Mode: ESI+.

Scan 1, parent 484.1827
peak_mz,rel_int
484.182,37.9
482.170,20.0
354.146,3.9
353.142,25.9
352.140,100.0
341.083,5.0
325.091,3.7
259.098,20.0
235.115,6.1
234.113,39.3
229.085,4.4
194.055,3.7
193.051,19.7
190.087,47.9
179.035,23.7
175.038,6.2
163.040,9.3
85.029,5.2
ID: Ion formula probably C22H30NO11+. This scan alone may not settle the call. Eluted at 87 s.
Peak assignments: m/z 484.182 C22H30NO11+ (precursor); m/z 352.140 C17H22NO7+; m/z 259.098 C15H15O4+; m/z 234.113 C13H16NO3+; m/z 229.085 C14H13O3+; m/z 193.051 C13H7NO+•; m/z 190.087 C11H12NO2+; m/z 179.035 C9H7O4+; m/z 175.038 C10H7O3+; m/z 163.040 C9H7O3+; m/z 85.029 C4H5O2+

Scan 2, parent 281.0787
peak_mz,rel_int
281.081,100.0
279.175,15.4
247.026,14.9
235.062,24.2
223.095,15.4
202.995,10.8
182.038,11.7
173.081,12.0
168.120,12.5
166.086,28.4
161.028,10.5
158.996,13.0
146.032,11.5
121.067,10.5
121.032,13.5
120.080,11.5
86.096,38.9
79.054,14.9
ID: Low-mass fragments fit 86.096 C5H12N+, 79.054 C6H7+. Commonly read as 86.096 (leucine or isoleucine immonium), though other structures fit. Eluted at 123 s.

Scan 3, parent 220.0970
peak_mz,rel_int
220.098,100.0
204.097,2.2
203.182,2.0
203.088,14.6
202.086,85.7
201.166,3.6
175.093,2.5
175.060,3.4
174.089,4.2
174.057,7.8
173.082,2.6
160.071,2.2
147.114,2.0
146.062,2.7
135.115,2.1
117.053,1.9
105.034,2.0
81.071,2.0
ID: The ion is C12H14NO3+. This scan alone may not settle the call. Eluted at 77 s.
Peak assignments: m/z 220.098 C12H14NO3+ (precursor); m/z 202.086 C12H12NO2+ (loss of H2O)

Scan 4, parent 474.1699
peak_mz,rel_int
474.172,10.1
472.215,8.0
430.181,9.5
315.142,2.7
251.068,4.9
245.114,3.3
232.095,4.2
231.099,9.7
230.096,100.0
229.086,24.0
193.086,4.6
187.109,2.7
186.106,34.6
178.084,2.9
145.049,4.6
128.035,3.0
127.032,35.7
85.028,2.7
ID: Formula candidates: C23H28N3O6S+, score 0.18. Eluted at 100 s.

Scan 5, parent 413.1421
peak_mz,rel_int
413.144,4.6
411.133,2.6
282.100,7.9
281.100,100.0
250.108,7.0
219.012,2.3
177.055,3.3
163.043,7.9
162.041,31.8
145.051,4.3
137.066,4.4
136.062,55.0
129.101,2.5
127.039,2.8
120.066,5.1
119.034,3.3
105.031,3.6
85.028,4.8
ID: Likely N6-Threonylcarbamoyladenosine, CC(O)C(NC(=O)Nc1ncnc2c1ncn2C1OC(CO)C(O)C1O)C(=O)O (C15H20N6O8, [M+H]+). Eluted at 87 s.
Chance of each structure for C15H20N6O8 [M+H]+: N6-Threonylcarbamoyladenosine, CC(O)C(NC(=O)Nc1ncnc2c1ncn2C1OC(CO)C(O)C1O)C(=O)O (0.72); not listed (0.28)
Peak assignments: m/z 413.144 C15H21N6O8+ (precursor); m/z 282.100 C14H12N5O2+; m/z 145.051 C7H5N4+; m/z 136.062 C5H6N5+ protonated adenine; m/z 120.066 C4H10NO3+ from *NC(C(=O)O)C(C)O; m/z 85.028 C4H5O2+

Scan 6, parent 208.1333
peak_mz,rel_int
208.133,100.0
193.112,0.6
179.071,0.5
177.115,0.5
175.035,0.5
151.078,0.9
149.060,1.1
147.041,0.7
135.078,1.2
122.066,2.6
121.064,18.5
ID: The ion is C12H18NO2+. This scan alone may not settle the call. Eluted at 95 s.
Chance of each structure for C12H18NO2 [M]+: COc1ccc(C(=O)C[N+](C)(C)C)cc1 (in silico) (0.13); not listed (0.87)
Peak assignments: m/z 208.133 C12H18NO2+ (precursor); m/z 149.060 C9H9O2+ (loss of C3H9N); m/z 121.064 C8H9O+ (loss of C4H9NO)

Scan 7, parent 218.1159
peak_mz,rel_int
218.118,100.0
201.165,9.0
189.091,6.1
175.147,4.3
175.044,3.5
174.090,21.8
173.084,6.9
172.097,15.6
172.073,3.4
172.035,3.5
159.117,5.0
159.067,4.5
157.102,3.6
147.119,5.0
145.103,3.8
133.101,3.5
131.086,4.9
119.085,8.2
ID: Mass differences fit C2H6O to 172.073. Low-mass fragments fit 159.117 C12H15+, 133.101 C10H13+, 131.086 C10H11+, 119.085 C9H11+. Eluted at 105 s.

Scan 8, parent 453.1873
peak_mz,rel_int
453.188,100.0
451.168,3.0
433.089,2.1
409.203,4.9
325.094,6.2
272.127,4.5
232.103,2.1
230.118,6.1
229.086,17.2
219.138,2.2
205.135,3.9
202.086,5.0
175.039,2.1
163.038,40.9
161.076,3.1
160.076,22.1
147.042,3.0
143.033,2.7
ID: Ion C21H29N2O9+, likely [M+H]+ of C21H28N2O9; structure open. This scan alone may not settle the call. Eluted at 77 s.
Chance of each structure for C21H28N2O9 [M+H]+: CN(C)CCc1c[nH]c2ccc(OC3OC(COC(=O)CC(=O)O)C(O)C(O)C3O)cc12 (in silico) (0.10); CN(C)CCc1c[nH]c2cccc(OC3OC(COC(=O)CC(=O)O)C(O)C(O)C3O)c12 (in silico) (0.05); not listed (0.85)
Peak assignments: m/z 453.188 C21H29N2O9+ (precursor); m/z 325.094 C18H15NO5+•; m/z 272.127 C16H18NO3+; m/z 230.118 C14H16NO2+; m/z 229.086 C14H13O3+; m/z 219.138 C14H19O2+; m/z 202.086 C12H12NO2+; m/z 175.039 C10H7O3+; m/z 163.038 C9H7O3+; m/z 160.076 C10H10NO+; m/z 143.033 C6H7O4+

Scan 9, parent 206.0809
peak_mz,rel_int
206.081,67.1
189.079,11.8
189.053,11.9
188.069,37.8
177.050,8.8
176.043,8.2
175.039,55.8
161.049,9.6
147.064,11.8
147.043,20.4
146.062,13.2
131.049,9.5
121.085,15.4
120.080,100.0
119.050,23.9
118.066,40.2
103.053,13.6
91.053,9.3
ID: The ion is C11H12NO3+. This scan alone may not settle the call. Eluted at 115 s.
Peak assignments: m/z 206.081 C11H12NO3+ (precursor); m/z 189.079 C11H11NO2+•; m/z 175.039 C10H7O3+ (loss of CH5N); m/z 131.049 C9H7O+ (loss of C2H5NO2); m/z 120.080 C8H10N+ (loss of C3H2O3); m/z 119.050 C8H7O+ (loss of C3H5NO2); m/z 103.053 C8H7+; m/z 91.053 C7H7+

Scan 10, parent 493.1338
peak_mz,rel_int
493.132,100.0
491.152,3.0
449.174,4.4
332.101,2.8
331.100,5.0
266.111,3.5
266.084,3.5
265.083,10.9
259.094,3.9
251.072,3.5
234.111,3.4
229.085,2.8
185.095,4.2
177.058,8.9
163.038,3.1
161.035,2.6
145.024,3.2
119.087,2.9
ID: Ion formula probably C21H26NaO12+. This scan alone may not settle the call. Eluted at 84 s.

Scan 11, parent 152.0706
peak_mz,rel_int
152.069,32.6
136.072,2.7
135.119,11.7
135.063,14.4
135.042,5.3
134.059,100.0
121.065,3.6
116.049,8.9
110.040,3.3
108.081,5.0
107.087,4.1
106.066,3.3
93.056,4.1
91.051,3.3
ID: Ion C8H10NO2+, likely [M+H]+ of C8H9NO2; structure open. This scan alone may not settle the call. Eluted at 114 s.
Peak assignments: m/z 152.069 C8H10NO2+ (precursor); m/z 134.059 C8H8NO+ (loss of H2O); m/z 116.049 C8H6N+ (loss of 2 H2O); m/z 108.081 C7H10N+ (loss of CO2)

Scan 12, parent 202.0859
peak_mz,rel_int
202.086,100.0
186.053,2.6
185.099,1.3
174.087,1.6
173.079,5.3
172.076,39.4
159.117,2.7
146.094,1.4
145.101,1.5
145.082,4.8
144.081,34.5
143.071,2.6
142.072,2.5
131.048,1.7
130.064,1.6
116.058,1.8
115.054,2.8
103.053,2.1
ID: Ion formula probably C12H12NO2+. This scan alone may not settle the call. Eluted at 109 s.
Peak assignments: m/z 202.086 C12H12NO2+ (precursor); m/z 172.076 C11H10NO+ (loss of CH2O); m/z 144.081 C10H10N+ (loss of C2H2O2); m/z 131.048 C9H7O+ (loss of C3H5NO); m/z 115.054 C9H7+ (loss of C3H5NO2)

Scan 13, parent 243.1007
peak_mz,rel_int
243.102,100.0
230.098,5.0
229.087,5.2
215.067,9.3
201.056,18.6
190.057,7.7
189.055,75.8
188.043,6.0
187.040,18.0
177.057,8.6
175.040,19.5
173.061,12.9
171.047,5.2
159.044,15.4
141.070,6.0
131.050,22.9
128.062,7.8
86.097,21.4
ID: Low-mass fragments fit 141.070 C11H9+, 86.097 C5H12N+. Commonly read as 86.097 (leucine or isoleucine immonium), though other structures fit. Eluted at 95 s.

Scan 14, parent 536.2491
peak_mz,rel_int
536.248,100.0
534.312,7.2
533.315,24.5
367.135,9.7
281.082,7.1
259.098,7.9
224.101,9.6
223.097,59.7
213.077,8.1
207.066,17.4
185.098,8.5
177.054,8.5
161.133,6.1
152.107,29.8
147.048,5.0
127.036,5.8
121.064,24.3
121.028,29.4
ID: Low-mass fragments fit 161.133 C12H17+, 152.107 C9H14NO+. Eluted at 126 s.

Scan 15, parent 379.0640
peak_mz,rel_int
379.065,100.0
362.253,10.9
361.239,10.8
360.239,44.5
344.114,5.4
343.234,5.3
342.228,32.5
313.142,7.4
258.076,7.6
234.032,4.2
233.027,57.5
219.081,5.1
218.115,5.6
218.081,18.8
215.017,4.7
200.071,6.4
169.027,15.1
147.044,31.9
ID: Tentatively Coumaroyl + C6H9O8, O=C(C=Cc1ccc(O)cc1)OC(C(=O)O)C(O)C(O)C(O)C(=O)O or a related isomer (C15H16O10, [M+Na]+). Eluted at 82 s.

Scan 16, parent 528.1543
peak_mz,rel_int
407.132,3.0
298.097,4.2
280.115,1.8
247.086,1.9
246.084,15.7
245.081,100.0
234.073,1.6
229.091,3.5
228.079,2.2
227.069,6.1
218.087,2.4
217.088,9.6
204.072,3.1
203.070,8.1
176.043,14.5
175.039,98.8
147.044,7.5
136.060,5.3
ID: Ion formula probably C23H30NO11S+. Eluted at 80 s.
Peak assignments: m/z 298.097 C10H20NO7S+; m/z 245.081 C14H13O4+; m/z 227.069 C14H11O3+; m/z 203.070 C12H11O3+; m/z 175.039 C10H7O3+; m/z 147.044 C9H7O2+; m/z 136.060 C4H10NO4+

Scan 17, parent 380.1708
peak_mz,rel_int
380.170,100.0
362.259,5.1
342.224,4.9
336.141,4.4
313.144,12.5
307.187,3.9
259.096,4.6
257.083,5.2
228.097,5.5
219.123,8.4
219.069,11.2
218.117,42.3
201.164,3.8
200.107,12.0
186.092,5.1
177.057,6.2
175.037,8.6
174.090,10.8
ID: Ion formula probably C19H26NO7+. Eluted at 95 s.

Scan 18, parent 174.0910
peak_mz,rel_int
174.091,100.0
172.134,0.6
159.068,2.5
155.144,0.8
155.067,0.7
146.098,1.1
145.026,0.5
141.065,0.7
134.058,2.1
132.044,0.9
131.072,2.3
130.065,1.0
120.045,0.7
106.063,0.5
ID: Ion C11H12NO+, likely [M+H]+ of C11H11NO; structure open. Eluted at 103 s.

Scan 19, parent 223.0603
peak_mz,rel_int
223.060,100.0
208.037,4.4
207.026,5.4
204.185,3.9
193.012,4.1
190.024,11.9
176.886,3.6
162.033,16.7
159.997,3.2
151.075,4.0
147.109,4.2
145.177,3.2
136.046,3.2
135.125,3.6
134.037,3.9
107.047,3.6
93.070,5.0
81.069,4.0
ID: Ion formula probably C11H11O5+. Eluted at 101 s.

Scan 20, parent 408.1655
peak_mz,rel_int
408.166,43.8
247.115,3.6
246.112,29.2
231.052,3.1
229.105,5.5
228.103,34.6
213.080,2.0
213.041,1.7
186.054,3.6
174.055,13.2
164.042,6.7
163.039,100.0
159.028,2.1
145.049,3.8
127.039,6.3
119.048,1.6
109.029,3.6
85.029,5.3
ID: Ion C20H26NO8+, likely [M+H]+ of C20H25NO8; structure open. This scan alone may not settle the call. Eluted at 114 s.
Peak assignments: m/z 408.166 C20H26NO8+ (precursor); m/z 246.112 C14H16NO3+; m/z 228.103 C14H14NO2+; m/z 174.055 C10H8NO2+; m/z 163.039 C9H7O3+; m/z 127.039 C6H7O3+; m/z 85.029 C4H5O2+

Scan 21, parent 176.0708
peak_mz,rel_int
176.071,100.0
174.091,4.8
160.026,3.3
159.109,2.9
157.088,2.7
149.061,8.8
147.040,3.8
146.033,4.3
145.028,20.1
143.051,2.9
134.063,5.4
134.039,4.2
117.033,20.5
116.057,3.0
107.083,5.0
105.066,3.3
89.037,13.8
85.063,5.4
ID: The ion is C10H10NO2+. Eluted at 104 s.

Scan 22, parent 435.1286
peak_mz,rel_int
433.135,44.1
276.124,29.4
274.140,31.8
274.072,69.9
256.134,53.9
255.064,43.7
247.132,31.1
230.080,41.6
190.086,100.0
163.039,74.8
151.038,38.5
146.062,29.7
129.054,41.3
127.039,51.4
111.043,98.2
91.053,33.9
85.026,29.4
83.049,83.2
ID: The ion is C21H23O10+. This scan alone may not settle the call. Eluted at 91 s.

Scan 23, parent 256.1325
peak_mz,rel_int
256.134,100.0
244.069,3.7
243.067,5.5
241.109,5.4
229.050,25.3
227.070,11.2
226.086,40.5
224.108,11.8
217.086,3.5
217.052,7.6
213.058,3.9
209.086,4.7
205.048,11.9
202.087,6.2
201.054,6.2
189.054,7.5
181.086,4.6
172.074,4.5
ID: The ion is C16H18NO2+. Eluted at 104 s.

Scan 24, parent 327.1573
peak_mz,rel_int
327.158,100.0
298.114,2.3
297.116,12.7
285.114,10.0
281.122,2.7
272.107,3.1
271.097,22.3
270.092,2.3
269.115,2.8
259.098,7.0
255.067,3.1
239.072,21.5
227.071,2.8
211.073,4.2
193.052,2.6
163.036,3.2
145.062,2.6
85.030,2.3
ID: The ion is C20H23O4+. This scan alone may not settle the call. Eluted at 123 s.

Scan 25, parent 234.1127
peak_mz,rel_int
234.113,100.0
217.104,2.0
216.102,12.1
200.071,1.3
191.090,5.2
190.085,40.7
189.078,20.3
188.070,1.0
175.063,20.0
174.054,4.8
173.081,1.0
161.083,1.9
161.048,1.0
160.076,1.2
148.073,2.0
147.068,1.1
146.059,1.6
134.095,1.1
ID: Ion C13H16NO3+, likely [M+H]+ of C13H15NO3; structure open. Class: Quinolines and derivatives. Eluted at 88 s.
Chance of each structure for C13H15NO3 [M+H]+: 6-hydroxy-2-[(2S)-2-hydroxypropyl]-1-methylquinolin-4-one, CC(O)Cc1cc(=O)c2cc(O)ccc2n1C (0.29); not listed (0.71)
Peak assignments: m/z 234.113 C13H16NO3+ (precursor); m/z 216.102 C13H14NO2+ (loss of H2O); m/z 189.078 C11H11NO2+•; m/z 175.063 C10H9NO2+•; m/z 174.054 C10H8NO2+ (loss of C3H8O)

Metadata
Sample origin: Citrus sinensis
Instrument: maXis 4G
Preparation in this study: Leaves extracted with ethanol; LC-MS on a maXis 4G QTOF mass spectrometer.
Material: leaf
Method: maXis 4G LC-MS
Extract: ethanol
Dataset: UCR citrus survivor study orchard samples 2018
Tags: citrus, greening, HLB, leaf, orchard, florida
